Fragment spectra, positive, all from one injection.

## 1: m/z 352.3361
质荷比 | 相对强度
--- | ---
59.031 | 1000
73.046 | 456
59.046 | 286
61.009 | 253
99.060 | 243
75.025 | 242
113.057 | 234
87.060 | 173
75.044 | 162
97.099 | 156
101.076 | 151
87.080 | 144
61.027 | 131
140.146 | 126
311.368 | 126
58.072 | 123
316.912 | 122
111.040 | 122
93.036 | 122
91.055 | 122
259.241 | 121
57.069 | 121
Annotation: Fragments with one fitting formula: 97.099 C7H13+, 87.080 C5H11O+, 75.044 C3H7O2+, 61.027 C2H5O2+, 57.069 C4H9+. No formula scored well. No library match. RT 1580 s.

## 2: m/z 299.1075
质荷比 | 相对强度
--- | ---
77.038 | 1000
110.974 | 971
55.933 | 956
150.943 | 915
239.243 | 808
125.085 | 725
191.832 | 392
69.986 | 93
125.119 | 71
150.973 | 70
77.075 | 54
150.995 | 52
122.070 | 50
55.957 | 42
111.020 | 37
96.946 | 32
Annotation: Tentative composition C12H20NaO7+. A better scan would help confirm this. Some main peaks are unassigned, so the spectrum may be mixed. RT 1453 s.

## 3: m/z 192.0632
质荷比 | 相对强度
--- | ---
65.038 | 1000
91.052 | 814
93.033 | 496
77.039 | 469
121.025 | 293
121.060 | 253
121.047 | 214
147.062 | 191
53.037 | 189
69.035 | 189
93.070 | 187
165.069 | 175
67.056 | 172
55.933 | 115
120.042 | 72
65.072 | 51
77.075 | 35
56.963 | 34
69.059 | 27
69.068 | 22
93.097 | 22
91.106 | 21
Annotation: Tentative composition C10H10NO3+. A better scan would help confirm this. RT 1615 s.

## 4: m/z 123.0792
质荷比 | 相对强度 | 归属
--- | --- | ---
55.933 | 1000 | 
53.039 | 980 | C4H5+
79.053 | 978 | C6H7+
80.048 | 549 | 
78.032 | 543 | 
51.022 | 516 | C4H3+
77.039 | 505 | C6H5+
66.046 | 496 | 
78.055 | 431 | 
72.934 | 356 | 
53.069 | 89 | 
77.060 | 70 | 
79.090 | 58 | 
115.932 | 56 | 
66.071 | 53 | 
108.876 | 51 | 
80.085 | 40 | 
77.076 | 39 | 
66.079 | 38 | 
78.082 | 32 | 
Annotation: Ion C8H11O+, likely [M+H]+ of C8H10O; structure open. RT 1540 s.

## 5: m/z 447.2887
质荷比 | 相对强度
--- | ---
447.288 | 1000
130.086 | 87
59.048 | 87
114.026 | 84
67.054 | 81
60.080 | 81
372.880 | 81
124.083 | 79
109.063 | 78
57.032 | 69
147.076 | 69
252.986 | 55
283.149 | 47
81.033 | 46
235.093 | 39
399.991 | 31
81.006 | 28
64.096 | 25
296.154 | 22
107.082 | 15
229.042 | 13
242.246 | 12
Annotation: Tentative composition C21H44NaO8+. Another ion of the same compound would help confirm this. RT 1464 s.

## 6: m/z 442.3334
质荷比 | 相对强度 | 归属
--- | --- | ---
59.050 | 1000 | C3H7O+
117.090 | 589 | C6H13O2+
57.032 | 244 | 
175.131 | 140 | C9H19O3+
80.048 | 76 | 
147.063 | 76 | 
251.182 | 75 | C12H27O5+
289.042 | 75 | 
137.077 | 75 | 
266.172 | 74 | 
295.148 | 72 | 
129.091 | 72 | C7H13O2+
291.212 | 71 | 
88.074 | 70 | 
176.098 | 70 | 
252.157 | 70 | 
155.036 | 69 | 
173.010 | 68 | 
164.079 | 67 | 
172.060 | 67 | 
59.081 | 64 | 
291.063 | 62 | 
Annotation: Likely PPG (7), CC(O)COC(C)COC(C)COC(C)COC(C)COC(C)COC(C)CO (C21H44O8, [M+NH4]+). RT 1465 s.
Structure candidates for C21H44O8 [M+NH4]+, most likely first: PPG (7), CC(O)COC(C)COC(C)COC(C)COC(C)COC(C)COC(C)CO (0.83); something else (0.17)

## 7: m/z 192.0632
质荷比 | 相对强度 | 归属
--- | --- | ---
65.037 | 1000 | C5H5+
121.027 | 353 | C7H5O2+
102.031 | 224 | 
92.054 | 183 | 
55.054 | 127 | C4H7+
75.022 | 125 | 
58.960 | 118 | 
69.070 | 117 | 
107.049 | 117 | C7H7O+
80.056 | 117 | 
55.016 | 117 | C3H3O+
120.043 | 116 | C7H6NO+
119.899 | 101 | 
91.051 | 84 | 
89.040 | 83 | 
65.083 | 39 | 
56.962 | 34 | 
145.977 | 31 | 
121.089 | 23 | 
Annotation: Ion C10H10NO3+, likely [M+H]+ of C10H9NO3; structure open. A better scan would help confirm this. RT 1528 s.

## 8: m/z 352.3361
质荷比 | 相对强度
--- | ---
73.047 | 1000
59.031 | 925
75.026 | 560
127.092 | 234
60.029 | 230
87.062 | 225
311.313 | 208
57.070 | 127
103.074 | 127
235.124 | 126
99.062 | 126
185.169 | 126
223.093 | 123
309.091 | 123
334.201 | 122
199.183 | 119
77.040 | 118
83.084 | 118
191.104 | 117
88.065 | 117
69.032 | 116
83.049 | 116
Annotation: Fragments with one fitting formula: 83.084 C6H11+, 83.049 C5H7O+, 57.070 C4H9+. No formula scored well. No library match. RT 1624 s.

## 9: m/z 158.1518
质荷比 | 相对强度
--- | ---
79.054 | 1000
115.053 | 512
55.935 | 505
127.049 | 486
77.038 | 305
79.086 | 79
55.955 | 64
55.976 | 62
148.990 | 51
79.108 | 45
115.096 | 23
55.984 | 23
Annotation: No formula scored well. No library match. RT 1607 s.

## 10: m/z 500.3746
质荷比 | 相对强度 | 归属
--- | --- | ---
59.048 | 1000 | C3H7O+
209.076 | 142 | 
67.053 | 129 | C5H7+
290.898 | 128 | 
55.019 | 127 | 
169.081 | 126 | 
119.083 | 125 | 
347.105 | 125 | 
111.078 | 124 | 
57.032 | 124 | C3H5O+
83.020 | 112 | 
231.131 | 107 | 
81.067 | 102 | 
460.323 | 79 | 
209.046 | 75 | 
235.019 | 70 | 
59.081 | 61 | 
98.057 | 59 | 
263.031 | 56 | 
241.784 | 51 | 
283.815 | 41 | 
477.346 | 37 | 
Annotation: Tentatively PPG (8), CC(O)COC(C)COC(C)COC(C)COC(C)COC(C)COC(C)COC(C)CO or a related isomer (C24H50O9, [M+NH4]+). RT 1523 s.
Structure candidates for C24H50O9 [M+NH4]+, most likely first: PPG (8), CC(O)COC(C)COC(C)COC(C)COC(C)COC(C)COC(C)COC(C)CO (0.43); something else (0.57)

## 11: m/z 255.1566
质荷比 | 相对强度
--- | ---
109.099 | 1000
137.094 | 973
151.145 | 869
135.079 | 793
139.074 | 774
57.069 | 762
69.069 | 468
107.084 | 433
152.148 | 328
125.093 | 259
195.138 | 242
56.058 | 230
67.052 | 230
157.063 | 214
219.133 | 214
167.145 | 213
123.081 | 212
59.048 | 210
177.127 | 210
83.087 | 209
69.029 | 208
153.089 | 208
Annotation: Tentative composition C14H23O4+. RT 1584 s.

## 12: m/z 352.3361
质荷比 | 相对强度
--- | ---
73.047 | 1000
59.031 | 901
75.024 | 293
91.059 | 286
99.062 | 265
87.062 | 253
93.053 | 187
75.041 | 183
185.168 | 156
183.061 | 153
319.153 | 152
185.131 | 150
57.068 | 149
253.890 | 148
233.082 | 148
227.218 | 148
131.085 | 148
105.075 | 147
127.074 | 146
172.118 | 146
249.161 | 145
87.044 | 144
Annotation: Fragments with one fitting formula: 131.085 C10H11+, 93.053 C3H9O3+, 87.044 C4H7O2+. No formula scored well. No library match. RT 1474 s.

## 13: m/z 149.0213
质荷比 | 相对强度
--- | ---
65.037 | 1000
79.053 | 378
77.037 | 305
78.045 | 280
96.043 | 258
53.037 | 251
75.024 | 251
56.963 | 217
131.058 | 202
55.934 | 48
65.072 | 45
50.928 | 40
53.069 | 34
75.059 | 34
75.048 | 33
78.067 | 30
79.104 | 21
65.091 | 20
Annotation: Composition C8H5O3+; not identified further. A better scan would help confirm this. Some main peaks are unassigned, so the spectrum may be mixed. RT 1624 s.

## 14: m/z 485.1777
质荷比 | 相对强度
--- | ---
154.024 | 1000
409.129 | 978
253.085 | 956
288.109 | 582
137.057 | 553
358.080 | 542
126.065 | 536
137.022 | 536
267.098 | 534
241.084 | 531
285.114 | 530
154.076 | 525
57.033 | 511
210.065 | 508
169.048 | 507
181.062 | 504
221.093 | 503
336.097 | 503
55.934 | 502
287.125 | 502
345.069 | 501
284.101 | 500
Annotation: Tentative composition C26H29O9+. RT 1443 s.

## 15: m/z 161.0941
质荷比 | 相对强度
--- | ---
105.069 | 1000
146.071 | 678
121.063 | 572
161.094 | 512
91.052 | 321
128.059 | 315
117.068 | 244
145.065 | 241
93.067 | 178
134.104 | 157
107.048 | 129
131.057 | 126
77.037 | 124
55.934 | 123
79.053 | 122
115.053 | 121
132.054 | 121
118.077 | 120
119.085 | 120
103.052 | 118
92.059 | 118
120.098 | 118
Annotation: Composition C11H13O+; not identified further. A better scan would help confirm this. RT 1629 s.

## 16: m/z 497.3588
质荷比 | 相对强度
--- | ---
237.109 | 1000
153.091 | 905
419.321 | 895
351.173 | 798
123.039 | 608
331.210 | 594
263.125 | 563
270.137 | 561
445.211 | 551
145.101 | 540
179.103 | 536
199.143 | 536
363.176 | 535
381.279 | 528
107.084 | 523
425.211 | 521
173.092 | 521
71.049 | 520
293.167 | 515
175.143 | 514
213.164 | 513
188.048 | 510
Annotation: Tentative composition C32H49O4+. Some main peaks are unassigned, so the spectrum may be mixed. RT 1569 s.

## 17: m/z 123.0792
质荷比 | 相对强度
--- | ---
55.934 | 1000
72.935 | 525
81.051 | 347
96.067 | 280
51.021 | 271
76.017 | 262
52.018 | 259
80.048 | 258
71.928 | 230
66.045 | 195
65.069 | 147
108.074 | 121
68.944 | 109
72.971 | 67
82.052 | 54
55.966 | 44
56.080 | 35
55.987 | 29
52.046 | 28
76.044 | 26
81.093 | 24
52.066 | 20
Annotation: Tentative composition C8H11O+. A better scan would help confirm this. Some main peaks are unassigned, so the spectrum may be mixed. RT 1449 s.

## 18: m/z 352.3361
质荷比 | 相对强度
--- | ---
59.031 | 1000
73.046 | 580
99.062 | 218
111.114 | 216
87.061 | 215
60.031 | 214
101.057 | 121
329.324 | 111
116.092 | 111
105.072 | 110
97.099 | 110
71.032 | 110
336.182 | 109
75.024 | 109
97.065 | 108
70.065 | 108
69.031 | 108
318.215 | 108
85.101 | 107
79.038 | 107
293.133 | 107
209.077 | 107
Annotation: Fragments with one fitting formula: 85.101 C6H13+, 79.038 C2H7O3+, 70.065 C4H8N+. No formula scored well. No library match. RT 1515 s.

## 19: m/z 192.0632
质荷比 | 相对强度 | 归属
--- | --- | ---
65.038 | 1000 | C5H5+
121.027 | 454 | C7H5O2+
79.053 | 286 | C6H7+
77.038 | 204 | C6H5+
120.043 | 163 | C7H6NO+
120.080 | 110 | C8H10N+
111.043 | 107 | C6H7O2+
156.993 | 104 | 
149.069 | 101 | 
93.052 | 101 | 
51.939 | 99 | 
111.981 | 97 | 
67.052 | 97 | 
102.032 | 96 | C7H4N+
119.082 | 96 | 
66.042 | 95 | 
91.052 | 95 | 
106.026 | 68 | 
65.072 | 51 | 
115.049 | 33 | 
77.103 | 25 | 
146.834 | 24 | 
Annotation: Ion C10H10NO3+, likely [M+H]+ of C10H9NO3; structure open. A better scan would help confirm this. RT 1494 s.

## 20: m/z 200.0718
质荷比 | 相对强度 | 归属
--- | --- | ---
65.038 | 1000 | C5H5+
91.054 | 724 | C7H7+
115.055 | 302 | 
128.061 | 263 | 
81.069 | 158 | C6H9+
66.041 | 154 | 
62.015 | 151 | 
56.964 | 150 | 
127.055 | 139 | 
71.950 | 117 | 
117.069 | 72 | C9H9+
65.061 | 72 | 
65.072 | 63 | 
91.096 | 47 | 
116.970 | 42 | 
179.939 | 27 | 
115.084 | 25 | 
Annotation: Composition C9H14NO2S+; not identified further. A better scan would help confirm this. RT 1483 s.

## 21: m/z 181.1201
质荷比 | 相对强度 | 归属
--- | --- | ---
55.054 | 1000 | C4H7+
91.053 | 932 | C7H7+
79.051 | 695 | 
105.069 | 610 | C8H9+
77.038 | 605 | C6H5+
53.038 | 517 | C4H5+
51.023 | 211 | C4H3+
78.046 | 211 | C6H6+•
133.064 | 210 | C9H9O+
122.948 | 210 | 
117.068 | 196 | C9H9+
92.056 | 194 | 
85.064 | 193 | C5H9O+
115.054 | 193 | C9H7+
56.962 | 191 | 
103.050 | 191 | 
94.053 | 189 | 
93.071 | 188 | 
106.072 | 187 | 
71.949 | 176 | 
59.047 | 98 | 
157.877 | 77 | 
Annotation: Ion C11H17O2+, likely [M+H]+ of C11H16O2; structure open. RT 1543 s.

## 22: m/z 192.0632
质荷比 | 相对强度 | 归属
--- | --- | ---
65.037 | 1000 | C5H5+
121.027 | 213 | C7H5O2+
120.041 | 188 | 
79.054 | 138 | C6H7+
66.041 | 138 | 
74.931 | 78 | 
106.073 | 74 | 
132.054 | 73 | 
108.050 | 73 | 
92.058 | 71 | 
107.048 | 70 | C7H7O+
77.036 | 70 | 
102.032 | 69 | 
95.083 | 69 | 
131.014 | 67 | 
65.072 | 45 | 
66.067 | 41 | 
162.904 | 34 | 
93.035 | 23 | 
Annotation: Tentative composition C10H10NO3+. A better scan would help confirm this. RT 1451 s.

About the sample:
Organism: Brachypodium distachyon
Acquired on: 6520 Quadrupole Time-of-Flight LC/MS
Preparation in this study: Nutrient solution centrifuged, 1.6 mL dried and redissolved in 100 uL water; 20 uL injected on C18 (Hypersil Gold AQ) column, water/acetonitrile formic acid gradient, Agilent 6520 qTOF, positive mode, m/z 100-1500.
Strain: Bd21 and SBW25
Material: plant growth solution
Data set: Exometabolome of Brachypodium and rhizosphere Pseudomonas fluorescens with and without Fe
